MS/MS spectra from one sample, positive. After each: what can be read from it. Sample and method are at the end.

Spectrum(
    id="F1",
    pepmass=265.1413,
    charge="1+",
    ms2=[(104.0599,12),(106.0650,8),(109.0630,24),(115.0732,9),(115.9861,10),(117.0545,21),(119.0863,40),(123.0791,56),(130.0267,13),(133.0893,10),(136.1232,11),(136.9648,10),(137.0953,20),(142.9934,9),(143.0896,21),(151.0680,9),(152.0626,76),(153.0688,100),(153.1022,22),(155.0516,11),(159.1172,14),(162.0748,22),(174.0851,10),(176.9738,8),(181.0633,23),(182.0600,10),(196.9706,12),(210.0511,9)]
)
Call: Low-mass fragments fit 117.0545 C5H9O3+, 106.0650 C7H8N+. Retention time: 24.6 min.

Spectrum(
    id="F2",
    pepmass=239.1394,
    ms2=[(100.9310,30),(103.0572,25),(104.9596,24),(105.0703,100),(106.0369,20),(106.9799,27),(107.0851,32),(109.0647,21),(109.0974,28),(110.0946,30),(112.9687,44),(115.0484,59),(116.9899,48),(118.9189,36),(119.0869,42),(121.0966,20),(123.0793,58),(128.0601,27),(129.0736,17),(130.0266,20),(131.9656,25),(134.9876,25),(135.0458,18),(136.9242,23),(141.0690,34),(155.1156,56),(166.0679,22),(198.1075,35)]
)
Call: Ion formula probably C12H19N2O3+. Some main peaks are unassigned, so the spectrum may be mixed. Retention time: 25.1 min.

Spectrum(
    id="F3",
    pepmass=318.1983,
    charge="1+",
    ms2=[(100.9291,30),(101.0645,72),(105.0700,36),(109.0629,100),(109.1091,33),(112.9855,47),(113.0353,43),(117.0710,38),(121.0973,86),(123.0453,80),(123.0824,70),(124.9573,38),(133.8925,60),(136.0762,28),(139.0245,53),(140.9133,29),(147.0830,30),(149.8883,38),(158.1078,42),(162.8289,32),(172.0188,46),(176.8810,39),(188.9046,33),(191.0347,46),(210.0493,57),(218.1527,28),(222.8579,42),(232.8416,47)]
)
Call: Low-mass fragments fit 117.0710 C9H9+, 105.0700 C8H9+. Retention time: 25.1 min.

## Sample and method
Listed for the study as a whole: rat, mouse
Mass spectrometer: 6530 QTOF/MS
Preparation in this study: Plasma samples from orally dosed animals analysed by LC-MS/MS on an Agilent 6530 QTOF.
Material: plasma
Time: 2 h
Project: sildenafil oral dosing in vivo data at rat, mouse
